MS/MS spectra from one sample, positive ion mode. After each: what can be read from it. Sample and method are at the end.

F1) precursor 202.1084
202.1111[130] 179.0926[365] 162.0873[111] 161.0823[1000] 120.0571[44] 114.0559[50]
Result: The ion is C10H12N5+. This scan alone may not settle the call. tR 0.2 min.
Peaks:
  161.0823 C8H9N4+ (loss of C2H3N)
  202.1111 C10H12N5+ (precursor)

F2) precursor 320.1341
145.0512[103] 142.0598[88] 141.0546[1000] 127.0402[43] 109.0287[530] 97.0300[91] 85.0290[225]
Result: C13H22NO8+; most likely C13H18O8 as [M+NH4]+. No structure assigned. This scan alone may not settle the call. tR 0.6 min.
Peaks:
  85.0290 C4H5O2+
  109.0287 C6H5O2+
  141.0546 C7H9O3+ (loss of C6H13NO5)

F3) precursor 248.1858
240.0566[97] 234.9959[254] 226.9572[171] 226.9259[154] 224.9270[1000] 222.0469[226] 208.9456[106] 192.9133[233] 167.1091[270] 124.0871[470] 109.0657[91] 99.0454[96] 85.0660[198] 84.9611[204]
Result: Best ion formula, uncertain: C12H26NO4+. This scan alone may not settle the call. Much of the strong signal is not assigned to this ion. tR 0.6 min.

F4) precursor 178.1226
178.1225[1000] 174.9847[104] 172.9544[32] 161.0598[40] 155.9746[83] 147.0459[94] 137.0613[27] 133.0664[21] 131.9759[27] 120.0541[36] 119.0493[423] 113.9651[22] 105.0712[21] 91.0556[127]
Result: Best ion formula, uncertain: C11H16NO+. tR 0.6 min.
Peaks:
  119.0493 C8H7O+ (loss of C3H9N)
  178.1225 C11H16NO+ (precursor)

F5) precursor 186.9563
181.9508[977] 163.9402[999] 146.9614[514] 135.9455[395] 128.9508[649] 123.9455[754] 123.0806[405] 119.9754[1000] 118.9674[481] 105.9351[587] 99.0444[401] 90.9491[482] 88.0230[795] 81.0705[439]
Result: Reads as inorganic or metal-containing ion. This scan alone may not settle the call. tR 0.6 min.

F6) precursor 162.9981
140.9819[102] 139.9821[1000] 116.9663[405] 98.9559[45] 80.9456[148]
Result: Reads as inorganic or metal-containing ion. tR 0.7 min.

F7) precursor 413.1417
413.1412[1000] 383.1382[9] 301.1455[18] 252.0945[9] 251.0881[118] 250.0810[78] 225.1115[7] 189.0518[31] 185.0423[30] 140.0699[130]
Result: C17H26NaO10+; most likely C17H26O10 as [M+Na]+. No structure assigned. tR 0.8 min.

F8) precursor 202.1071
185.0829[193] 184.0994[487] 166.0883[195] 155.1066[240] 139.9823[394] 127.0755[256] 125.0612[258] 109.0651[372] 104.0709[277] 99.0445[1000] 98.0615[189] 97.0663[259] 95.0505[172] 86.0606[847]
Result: The ion is C9H16NO4+. This scan alone may not settle the call. tR 0.8 min.

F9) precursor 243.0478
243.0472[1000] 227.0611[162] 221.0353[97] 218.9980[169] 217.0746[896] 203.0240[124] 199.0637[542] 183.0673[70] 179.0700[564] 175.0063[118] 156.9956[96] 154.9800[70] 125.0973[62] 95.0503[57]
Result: No annotation. tR 0.9 min.

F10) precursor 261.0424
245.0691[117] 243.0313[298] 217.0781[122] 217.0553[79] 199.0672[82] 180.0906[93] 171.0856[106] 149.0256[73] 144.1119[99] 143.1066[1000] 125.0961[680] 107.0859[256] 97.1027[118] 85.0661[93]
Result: Precursor loses H2O to 243.0313. Low-mass fragments fit 107.0859 C8H11+. tR 0.9 min.

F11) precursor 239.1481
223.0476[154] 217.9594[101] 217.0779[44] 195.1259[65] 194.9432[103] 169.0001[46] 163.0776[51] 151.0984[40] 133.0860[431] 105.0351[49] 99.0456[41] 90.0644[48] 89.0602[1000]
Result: Tentatively pentaethylene glycol, OCCOCCOCCOCCOCCO or a related isomer (C10H22O6, [M+H]+). Class: Organooxygen compounds. tR 1.0 min.
Peaks:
  89.0602 C4H9O2+ (loss of C6H14O4)
  133.0860 C6H13O3+ (loss of C4H10O3)
Chance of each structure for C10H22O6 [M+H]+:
  0.43 pentaethylene glycol, OCCOCCOCCOCCOCCO
  0.57 not listed

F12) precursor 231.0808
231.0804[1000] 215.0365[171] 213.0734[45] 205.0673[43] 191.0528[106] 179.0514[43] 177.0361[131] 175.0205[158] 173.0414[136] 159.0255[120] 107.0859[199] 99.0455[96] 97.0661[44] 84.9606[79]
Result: Low-mass fragments fit 107.0859 C8H11+. tR 1.0 min.

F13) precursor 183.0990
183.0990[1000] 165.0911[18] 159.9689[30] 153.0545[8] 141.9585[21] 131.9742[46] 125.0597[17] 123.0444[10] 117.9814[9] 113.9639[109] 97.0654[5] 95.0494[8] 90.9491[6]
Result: Best ion formula, uncertain: C6H11N6O+. This scan alone may not settle the call. tR 1.0 min.

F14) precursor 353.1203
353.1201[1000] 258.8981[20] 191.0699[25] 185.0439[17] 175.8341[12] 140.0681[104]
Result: Best ion formula, uncertain: C15H22NaO8+. This scan alone may not settle the call. tR 1.1 min.

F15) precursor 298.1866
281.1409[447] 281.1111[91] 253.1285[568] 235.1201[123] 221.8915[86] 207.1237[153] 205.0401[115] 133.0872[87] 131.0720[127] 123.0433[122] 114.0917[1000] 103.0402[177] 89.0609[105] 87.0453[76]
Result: The ion is C12H28NO7+. This scan alone may not settle the call. tR 1.1 min.
Peaks:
  123.0433 C7H7O2+ (loss of C5H21NO5)
  207.1237 C9H19O5+ (loss of C3H9NO2)
  253.1285 C10H21O7+ (loss of C2H7N)

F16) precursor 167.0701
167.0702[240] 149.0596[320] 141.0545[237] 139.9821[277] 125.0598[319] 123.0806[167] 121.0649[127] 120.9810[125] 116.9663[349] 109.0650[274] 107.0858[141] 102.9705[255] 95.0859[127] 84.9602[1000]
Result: C9H11O3+; most likely C9H10O3 as [M+H]+. No structure assigned. tR 1.1 min.
Peaks:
  95.0859 C7H11+ (loss of C2O3)
  109.0650 C7H9O+ (loss of C2H2O2)
  121.0649 C8H9O+ (loss of CH2O2)
  125.0598 C7H9O2+ (loss of C2H2O)
  141.0545 C7H9O3+ (loss of C2H2)
  149.0596 C9H9O2+ (loss of H2O)
  167.0702 C9H11O3+ (precursor)
Chance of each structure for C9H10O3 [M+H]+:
  0.06 3-phenyllactic acid, O=C(O)C(O)Cc1ccccc1
  0.04 3-[5-(hydroxymethyl)furan-2-yl]-2-methylprop-2-enal, CC(C=O)=Cc1ccc(CO)o1
  0.90 not listed

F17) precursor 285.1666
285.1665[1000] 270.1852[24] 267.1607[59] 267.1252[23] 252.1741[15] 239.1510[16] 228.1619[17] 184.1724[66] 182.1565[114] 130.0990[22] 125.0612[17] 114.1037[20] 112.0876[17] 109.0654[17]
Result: Not annotated. tR 1.2 min.

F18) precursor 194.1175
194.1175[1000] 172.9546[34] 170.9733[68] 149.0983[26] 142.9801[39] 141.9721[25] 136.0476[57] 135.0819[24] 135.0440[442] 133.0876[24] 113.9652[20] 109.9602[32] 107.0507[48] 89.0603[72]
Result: The ion is C11H16NO2+. This scan alone may not settle the call. tR 1.2 min.
Peaks:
  135.0440 C8H7O2+ (loss of C3H9N)
  194.1175 C11H16NO2+ (precursor)

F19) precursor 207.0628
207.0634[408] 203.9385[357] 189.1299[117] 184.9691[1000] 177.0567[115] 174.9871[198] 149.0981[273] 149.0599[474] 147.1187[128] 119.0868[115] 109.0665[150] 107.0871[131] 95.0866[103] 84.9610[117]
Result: The ion is C9H12NaO4+. Another ion of the same compound would help confirm this. Much of the strong signal is not assigned to this ion. tR 1.2 min.

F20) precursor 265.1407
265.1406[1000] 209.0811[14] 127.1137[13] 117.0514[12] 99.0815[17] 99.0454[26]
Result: Best ion formula, uncertain: C13H22NaO4+. Another ion of the same compound would help confirm this. tR 1.2 min.

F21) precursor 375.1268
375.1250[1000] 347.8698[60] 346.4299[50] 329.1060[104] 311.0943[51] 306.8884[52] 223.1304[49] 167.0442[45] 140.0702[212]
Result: Best ion formula, uncertain: C14H24NaO10+. This scan alone may not settle the call. tR 1.2 min.

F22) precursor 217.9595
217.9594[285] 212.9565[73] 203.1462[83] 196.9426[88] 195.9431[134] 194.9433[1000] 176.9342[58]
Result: Reads as inorganic or metal-containing ion. tR 1.2 min.

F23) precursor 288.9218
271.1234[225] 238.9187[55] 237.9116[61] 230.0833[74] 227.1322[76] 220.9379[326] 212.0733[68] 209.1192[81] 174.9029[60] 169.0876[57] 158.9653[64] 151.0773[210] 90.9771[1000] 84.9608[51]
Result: Reads as inorganic or metal-containing ion. This scan alone may not settle the call. tR 1.2 min.

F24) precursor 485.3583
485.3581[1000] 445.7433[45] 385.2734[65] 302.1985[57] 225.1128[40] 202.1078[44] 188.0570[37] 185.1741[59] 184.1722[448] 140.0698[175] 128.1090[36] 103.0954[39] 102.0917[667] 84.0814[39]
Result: Tentatively CC1(C)CC(OC(=O)CCC(=O)OC2CC(C)(C)N(CCO)C(C)(C)C2)CC(C)(C)N1CCO or a related isomer (C26H48N2O6, [M+H]+). This scan alone may not settle the call. tR 1.3 min.
Peaks:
  84.0814 C5H10N+
  102.0917 C5H12NO+
  202.1078 C9H16NO4+
  225.1128 C12H17O4+
  385.2734 C25H37O3+ (loss of CH12N2O3)
  485.3581 C26H49N2O6+ (precursor)
Chance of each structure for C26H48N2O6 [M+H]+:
  0.32 CC1(C)CC(OC(=O)CCC(=O)OC2CC(C)(C)N(CCO)C(C)(C)C2)CC(C)(C)N1CCO
  0.05 CCON1C(C)(C)CC(OC(=O)CCC(=O)OC2CC(C)(C)N(OCC)C(C)(C)C2)CC1(C)C
  0.63 not listed

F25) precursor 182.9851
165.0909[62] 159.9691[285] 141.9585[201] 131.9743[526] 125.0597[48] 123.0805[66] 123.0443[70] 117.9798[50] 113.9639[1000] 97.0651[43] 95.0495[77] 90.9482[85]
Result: Reads as iron adduct ion (FeC5H7N2O2+). This scan alone may not settle the call. tR 1.3 min.

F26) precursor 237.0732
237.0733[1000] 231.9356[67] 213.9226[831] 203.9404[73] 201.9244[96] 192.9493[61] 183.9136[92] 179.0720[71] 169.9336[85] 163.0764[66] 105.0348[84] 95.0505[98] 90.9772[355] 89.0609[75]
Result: The ion is C10H14NaO5+. Another ion of the same compound would help confirm this. tR 1.3 min.

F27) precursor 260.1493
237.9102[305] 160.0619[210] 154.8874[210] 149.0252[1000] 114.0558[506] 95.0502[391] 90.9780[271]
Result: Best ion formula, uncertain: C12H22NO5+. Much of the strong signal is not assigned to this ion. tR 1.3 min.

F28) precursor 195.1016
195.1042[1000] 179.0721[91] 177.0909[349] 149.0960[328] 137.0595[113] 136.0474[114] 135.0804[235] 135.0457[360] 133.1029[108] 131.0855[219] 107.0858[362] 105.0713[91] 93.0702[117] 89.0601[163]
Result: Precursor loses H2O to 177.0909, CH2O2 to 149.0960, C2H4O2 to 135.0804, CH2O2 + H2O to 131.0855. Low-mass fragments fit 149.0960 C10H13O+, 135.0804 C9H11O+, 131.0855 C10H11+, 107.0858 C8H11+, 93.0702 C7H9+, 89.0601 C4H9O2+. Possible markers: 89.0601 (polyethylene glycol unit). tR 1.4 min.

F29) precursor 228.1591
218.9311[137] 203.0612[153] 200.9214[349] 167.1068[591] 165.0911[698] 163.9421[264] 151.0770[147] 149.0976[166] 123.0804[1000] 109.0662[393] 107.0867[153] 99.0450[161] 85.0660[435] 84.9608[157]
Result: The ion is C12H22NO3+. This scan alone may not settle the call. tR 1.4 min.

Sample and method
Source given for the study: drinking fountain
Acquired on: Q Exactive
Preparation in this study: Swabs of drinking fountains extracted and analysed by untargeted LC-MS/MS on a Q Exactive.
Material: drinking fountain swab
Setting: public drinking fountain
Study: Wide MS Course Human Habitat Group 5
Keywords: Metabolomics, Meta-metabolimcs
